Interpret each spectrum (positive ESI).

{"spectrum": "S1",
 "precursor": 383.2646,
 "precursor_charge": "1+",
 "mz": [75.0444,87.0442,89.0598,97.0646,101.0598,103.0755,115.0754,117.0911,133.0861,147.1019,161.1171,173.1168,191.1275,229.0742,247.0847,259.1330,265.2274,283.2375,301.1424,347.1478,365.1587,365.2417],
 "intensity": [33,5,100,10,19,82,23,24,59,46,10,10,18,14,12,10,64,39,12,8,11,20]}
Likely formula C18H38O8 ([M+H]+, ion C18H39O8+). Class: Organooxygen compounds. This scan alone may not settle the call. Observed at 5.3 min.

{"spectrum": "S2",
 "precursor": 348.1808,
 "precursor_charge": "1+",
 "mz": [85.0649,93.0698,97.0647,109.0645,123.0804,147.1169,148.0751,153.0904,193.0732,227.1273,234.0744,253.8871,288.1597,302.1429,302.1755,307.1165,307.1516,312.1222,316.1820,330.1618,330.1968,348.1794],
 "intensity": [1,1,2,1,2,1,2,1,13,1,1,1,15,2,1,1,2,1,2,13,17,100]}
Assigned ions: 288.1597 C17H22NO3+, 148.0751 C9H10NO+, 123.0804 C8H11O+, 97.0647 C6H9O+. Tentative composition C19H26NO5+. Observed at 5.2 min.

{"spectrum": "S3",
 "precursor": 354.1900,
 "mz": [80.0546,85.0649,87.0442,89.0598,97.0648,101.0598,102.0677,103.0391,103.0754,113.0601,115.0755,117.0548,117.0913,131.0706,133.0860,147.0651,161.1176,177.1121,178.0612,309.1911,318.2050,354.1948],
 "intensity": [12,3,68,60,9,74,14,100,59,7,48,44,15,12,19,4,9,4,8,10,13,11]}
Ranked ion formulas (unconfirmed): C18H28NO6+ 0.20. By mass alone: 133.0860 C6H13O3+, 117.0548 C5H9O3+, 115.0755 C6H11O2+, 103.0754 C5H11O2+, 103.0391 C4H7O3+, 101.0598 C5H9O2+, 89.0598 C4H9O2+, 87.0442 C4H7O2+. Commonly read as 133.0860 (polyethylene glycol unit), 89.0598 (polyethylene glycol unit), though other structures fit. Observed at 5.0 min.

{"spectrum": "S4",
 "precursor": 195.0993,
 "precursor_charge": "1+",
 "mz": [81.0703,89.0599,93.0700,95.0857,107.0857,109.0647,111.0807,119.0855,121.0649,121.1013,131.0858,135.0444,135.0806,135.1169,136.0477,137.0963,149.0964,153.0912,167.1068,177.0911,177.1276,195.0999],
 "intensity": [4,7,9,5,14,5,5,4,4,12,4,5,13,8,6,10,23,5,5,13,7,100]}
Assigned ions: 137.0963 C9H13O+, 135.0806 C9H11O+, 121.1013 C9H13+, 107.0857 C8H11+, 93.0700 C7H9+, 89.0599 C4H9O2+. Tentative composition C9H16NaO3+. Observed at 5.2 min.

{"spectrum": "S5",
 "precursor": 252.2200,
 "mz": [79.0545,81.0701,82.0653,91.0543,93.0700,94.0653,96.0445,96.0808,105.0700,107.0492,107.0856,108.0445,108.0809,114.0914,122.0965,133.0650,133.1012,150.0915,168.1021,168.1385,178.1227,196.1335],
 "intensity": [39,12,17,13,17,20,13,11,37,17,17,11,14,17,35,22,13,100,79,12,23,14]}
No confident match or formula. Observed at 5.3 min.

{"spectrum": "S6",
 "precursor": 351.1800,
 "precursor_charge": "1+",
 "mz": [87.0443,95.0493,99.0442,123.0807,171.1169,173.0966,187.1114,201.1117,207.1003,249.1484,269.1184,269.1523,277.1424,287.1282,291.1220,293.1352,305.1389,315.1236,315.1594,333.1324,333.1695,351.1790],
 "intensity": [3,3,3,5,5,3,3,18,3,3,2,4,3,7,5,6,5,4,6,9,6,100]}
Fragment formulas: 333.1695 C19H25O5+, 287.1282 C17H19O4+, 201.1117 C10H17O4+. Tentative composition C19H27O6+. Observed at 5.5 min.
Candidates for C19H26O6 [M+H]+, with the chance of each: Eurycolactone E, CC1=CC(O)C(O)C2(C)C1CC(=O)C1(C)C3C(=O)OC(C3C)C(O)C12 (0.14) | eurycomalide A, CC1CC(O)C(O)C2(C)C1=CC(=O)C1(C)C3C(=O)OC(C3C)C(O)C21 (0.09) | C=C1CC(O)C(O)C2(C)C1CC(=O)C1(C)C3C(=O)OC(C3C)C(O)C12 (0.05) | none of these (0.72)

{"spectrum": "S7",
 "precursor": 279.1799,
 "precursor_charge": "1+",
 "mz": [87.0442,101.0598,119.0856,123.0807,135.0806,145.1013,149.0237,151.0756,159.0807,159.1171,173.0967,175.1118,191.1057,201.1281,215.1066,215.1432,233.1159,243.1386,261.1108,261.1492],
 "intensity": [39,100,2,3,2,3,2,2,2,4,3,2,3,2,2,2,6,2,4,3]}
Ranked ion formulas (unconfirmed): C13H27O6+ 0.38. By mass alone: 101.0598 C5H9O2+, 87.0442 C4H7O2+. Observed at 5.4 min.

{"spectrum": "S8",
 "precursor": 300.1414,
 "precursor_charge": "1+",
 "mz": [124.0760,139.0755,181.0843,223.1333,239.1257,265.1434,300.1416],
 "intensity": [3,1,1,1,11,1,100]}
Fragment formulas: 239.1257 C9H15N6O2+, 181.0843 C6H9N6O+. [M+H]+ of C10H17N7O4, probably Saxitoxin, N=C1NC2C(COC(N)=O)NC(=N)N3CCC(O)(O)C23N1. Observed at 5.5 min.
Candidates for C10H17N7O4 [M+H]+, with the chance of each: Saxitoxin, N=C1NC2C(COC(N)=O)NC(=N)N3CCC(O)(O)C23N1 (0.83) | none of these (0.17)

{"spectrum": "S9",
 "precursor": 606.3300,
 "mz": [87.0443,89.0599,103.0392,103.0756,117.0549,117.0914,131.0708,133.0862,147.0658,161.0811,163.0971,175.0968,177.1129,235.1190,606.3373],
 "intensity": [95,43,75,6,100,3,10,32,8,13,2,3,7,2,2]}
Assigned ions: 161.0811 C7H13O4+, 133.0862 C6H13O3+, 117.0549 C5H9O3+, 103.0392 C4H7O3+, 89.0599 C4H9O2+, 87.0443 C4H7O2+. [M+NH4]+ of C25H48O15, probably COC(=O)COCCOCCOCCOCCOCCOCCOCCOCCOCCOCCOCC(=O)O. Class: Carboxylic acids and derivatives. Observed at 5.2 min.
Candidates for C25H48O15 [M+NH4]+, with the chance of each: COC(=O)COCCOCCOCCOCCOCCOCCOCCOCCOCCOCCOCC(=O)O (0.71) | none of these (0.29)

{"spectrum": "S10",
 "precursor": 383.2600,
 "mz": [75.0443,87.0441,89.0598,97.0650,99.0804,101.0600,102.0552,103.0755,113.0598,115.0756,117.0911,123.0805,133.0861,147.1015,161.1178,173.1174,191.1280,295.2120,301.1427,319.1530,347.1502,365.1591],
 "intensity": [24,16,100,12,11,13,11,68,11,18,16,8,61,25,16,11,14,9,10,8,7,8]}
By mass alone: 161.1178 C8H17O3+, 147.1015 C7H15O3+, 133.0861 C6H13O3+, 115.0756 C6H11O2+, 103.0755 C5H11O2+, 89.0598 C4H9O2+, 87.0441 C4H7O2+, 75.0443 C3H7O2+. Commonly read as 133.0861 (polyethylene glycol unit), 89.0598 (polyethylene glycol unit), though other structures fit. Observed at 5.2 min.

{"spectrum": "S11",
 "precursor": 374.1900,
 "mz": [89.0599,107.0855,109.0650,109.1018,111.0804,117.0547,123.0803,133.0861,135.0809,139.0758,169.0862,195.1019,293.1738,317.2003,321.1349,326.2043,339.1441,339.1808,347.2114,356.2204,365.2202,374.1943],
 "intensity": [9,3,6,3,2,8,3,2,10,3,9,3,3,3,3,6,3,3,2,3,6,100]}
By mass alone: 139.0758 C8H11O2+, 135.0809 C9H11O+, 123.0803 C8H11O+, 117.0547 C5H9O3+, 109.1018 C8H13+, 109.0650 C7H9O+, 107.0855 C8H11+, 89.0599 C4H9O2+. Commonly read as 89.0599 (polyethylene glycol unit), though other structures fit. Observed at 5.5 min.

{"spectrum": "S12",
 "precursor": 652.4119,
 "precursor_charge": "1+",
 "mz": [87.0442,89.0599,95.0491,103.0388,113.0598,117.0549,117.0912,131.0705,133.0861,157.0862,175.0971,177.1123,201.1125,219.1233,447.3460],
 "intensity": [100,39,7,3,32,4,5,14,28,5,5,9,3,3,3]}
Fragments: 177.1123 C8H17O4+, 133.0861 C6H13O3+, 131.0705 C6H11O3+, 113.0598 C6H9O2+, 89.0599 C4H9O2+, 87.0442 C4H7O2+. [M+NH4]+ of C28H58O15; best candidate, uncertain: HO-PEG14-OH, OCCOCCOCCOCCOCCOCCOCCOCCOCCOCCOCCOCCOCCOCCO. Observed at 5.4 min.
Candidates for C28H58O15 [M+NH4]+, with the chance of each: HO-PEG14-OH, OCCOCCOCCOCCOCCOCCOCCOCCOCCOCCOCCOCCOCCOCCO (0.69) | none of these (0.31)

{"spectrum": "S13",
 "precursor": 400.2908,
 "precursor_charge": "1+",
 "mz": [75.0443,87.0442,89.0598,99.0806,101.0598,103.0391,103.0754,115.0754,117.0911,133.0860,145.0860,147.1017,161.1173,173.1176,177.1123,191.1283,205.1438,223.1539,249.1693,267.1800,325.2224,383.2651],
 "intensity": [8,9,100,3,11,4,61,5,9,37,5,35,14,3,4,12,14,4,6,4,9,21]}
Fragment formulas: 147.1017 C7H15O3+, 133.0860 C6H13O3+, 103.0754 C5H11O2+, 89.0598 C4H9O2+. Likely formula C18H38O8 ([M+NH4]+, ion C18H42NO8+). Observed at 5.1 min.

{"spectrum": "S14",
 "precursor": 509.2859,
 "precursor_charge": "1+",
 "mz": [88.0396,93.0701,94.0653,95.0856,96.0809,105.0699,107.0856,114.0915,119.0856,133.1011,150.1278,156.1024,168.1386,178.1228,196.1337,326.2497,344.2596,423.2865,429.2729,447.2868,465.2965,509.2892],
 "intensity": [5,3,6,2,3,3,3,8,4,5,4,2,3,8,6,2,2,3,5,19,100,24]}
Tentative composition C26H41N2O8+. Observed at 5.1 min.

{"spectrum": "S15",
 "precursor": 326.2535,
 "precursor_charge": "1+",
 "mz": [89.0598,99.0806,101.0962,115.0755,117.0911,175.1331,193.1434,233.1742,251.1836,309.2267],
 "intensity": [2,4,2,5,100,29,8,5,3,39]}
Fragment formulas: 309.2267 C15H33O6+, 175.1331 C9H19O3+, 117.0911 C6H13O2+. [M+NH4]+ of C15H32O6; a weak lead is PPG (5), CC(O)COC(C)COC(C)COC(C)COC(C)CO or something close to it. Class: Organooxygen compounds. Observed at 5.4 min.
Candidates for C15H32O6 [M+NH4]+, with the chance of each: PPG (5), CC(O)COC(C)COC(C)COC(C)COC(C)CO (0.33) | OCCCOCCCOCCCOCCCOCCCO (0.22) | CC(O)COCC(C)OCC(C)OCC(C)OCC(C)O (in silico) (0.06) | CC(O)COC(C)COCC(C)OCC(C)OCC(C)O (0.04) | CC(O)COCC(C)OC(C)COCC(C)OC(C)CO (0.03) | none of these (0.32)

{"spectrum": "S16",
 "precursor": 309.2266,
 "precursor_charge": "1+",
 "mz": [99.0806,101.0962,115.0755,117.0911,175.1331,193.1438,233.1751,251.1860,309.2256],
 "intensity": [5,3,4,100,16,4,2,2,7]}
Fragment formulas: 193.1438 C9H21O4+, 175.1331 C9H19O3+, 117.0911 C6H13O2+, 115.0755 C6H11O2+, 99.0806 C6H11O+. [M+H]+ of C15H32O6; a weak lead is PPG (5), CC(O)COC(C)COC(C)COC(C)COC(C)CO or something close to it. Observed at 5.4 min.
Candidates for C15H32O6 [M+H]+, with the chance of each: PPG (5), CC(O)COC(C)COC(C)COC(C)COC(C)CO (0.20) | OCCCOCCCOCCCOCCCOCCCO (0.10) | CC(O)COCC(C)OC(C)COCC(C)OC(C)CO (0.08) | CC(O)COC(C)COCC(C)OCC(C)OCC(C)O (0.05) | CC(O)COCC(C)OCC(C)OCC(C)OCC(C)O (in silico) (0.03) | none of these (0.54)

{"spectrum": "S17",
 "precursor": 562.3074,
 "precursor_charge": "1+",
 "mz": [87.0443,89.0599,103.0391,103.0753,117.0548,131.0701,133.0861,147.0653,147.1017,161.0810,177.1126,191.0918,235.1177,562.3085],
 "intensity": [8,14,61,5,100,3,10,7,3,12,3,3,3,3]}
Assigned ions: 117.0548 C5H9O3+, 103.0391 C4H7O3+, 89.0599 C4H9O2+. [M+NH4]+ of C23H44O14; best candidate, uncertain: COC(=O)COCCOCCOCCOCCOCCOCCOCCOCCOCCOCC(=O)O. Observed at 5.1 min.
Candidates for C23H44O14 [M+NH4]+, with the chance of each: COC(=O)COCCOCCOCCOCCOCCOCCOCCOCCOCCOCC(=O)O (0.63) | none of these (0.37)

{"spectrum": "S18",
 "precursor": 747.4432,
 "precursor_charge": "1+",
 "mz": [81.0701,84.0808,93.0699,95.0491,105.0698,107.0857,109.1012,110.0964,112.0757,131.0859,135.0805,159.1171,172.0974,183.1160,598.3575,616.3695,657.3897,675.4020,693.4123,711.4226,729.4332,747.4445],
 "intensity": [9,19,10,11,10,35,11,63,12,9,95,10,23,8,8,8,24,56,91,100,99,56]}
Assigned ions: 729.4332 C40H61N2O10+, 711.4226 C40H59N2O9+, 693.4123 C40H57N2O8+, 135.0805 C9H11O+. Likely formula C40H62N2O11 ([M+H]+, ion C40H63N2O11+). Observed at 5.4 min.

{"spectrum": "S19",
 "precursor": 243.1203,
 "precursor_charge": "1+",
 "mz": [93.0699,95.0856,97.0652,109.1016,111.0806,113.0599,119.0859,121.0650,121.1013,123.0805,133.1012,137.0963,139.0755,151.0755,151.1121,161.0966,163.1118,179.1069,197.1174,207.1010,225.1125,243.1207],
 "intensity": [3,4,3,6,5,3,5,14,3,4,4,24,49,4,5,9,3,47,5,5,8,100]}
Tentative composition C10H20NaO5+. This ion alone may not settle the call. Observed at 5.6 min.

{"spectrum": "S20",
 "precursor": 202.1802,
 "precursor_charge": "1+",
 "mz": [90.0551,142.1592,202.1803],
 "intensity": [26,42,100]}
Peaks explained: 142.1592 C9H20N+, 90.0551 C3H8NO2+. Likely formula C11H23NO2 ([M+H]+, ion C11H24NO2+). Observed at 5.1 min.

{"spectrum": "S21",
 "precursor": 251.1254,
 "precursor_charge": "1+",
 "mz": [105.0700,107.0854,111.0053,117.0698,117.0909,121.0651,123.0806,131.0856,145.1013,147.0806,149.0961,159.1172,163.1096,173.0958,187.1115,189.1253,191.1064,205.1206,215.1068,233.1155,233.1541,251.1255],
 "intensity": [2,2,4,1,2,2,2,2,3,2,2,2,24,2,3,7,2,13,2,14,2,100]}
Likely formula C12H20O4 ([M+Na]+, ion C12H20NaO4+). Observed at 5.3 min.

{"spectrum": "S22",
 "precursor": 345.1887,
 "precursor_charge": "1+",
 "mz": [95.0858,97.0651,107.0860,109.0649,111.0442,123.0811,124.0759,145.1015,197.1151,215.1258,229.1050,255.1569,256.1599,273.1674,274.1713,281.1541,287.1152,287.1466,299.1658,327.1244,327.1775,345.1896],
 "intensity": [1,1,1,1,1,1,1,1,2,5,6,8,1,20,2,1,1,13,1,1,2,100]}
Assigned ions: 287.1466 C12H24NaO6+, 273.1674 C12H26NaO5+, 255.1569 C12H24NaO4+. Tentative composition C15H30NaO7+. Observed at 5.5 min.

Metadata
Organism or sample type: Pseudo-nitzschia subpacifica
Instrument: Q-Exactive
Study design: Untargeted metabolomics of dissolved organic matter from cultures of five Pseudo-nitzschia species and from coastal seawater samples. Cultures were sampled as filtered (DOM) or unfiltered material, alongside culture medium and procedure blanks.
Material: culture dissolved organic matter
Extract: filtered (DOM)
Dataset: Pseudonitzschia Metabolomes
MassIVE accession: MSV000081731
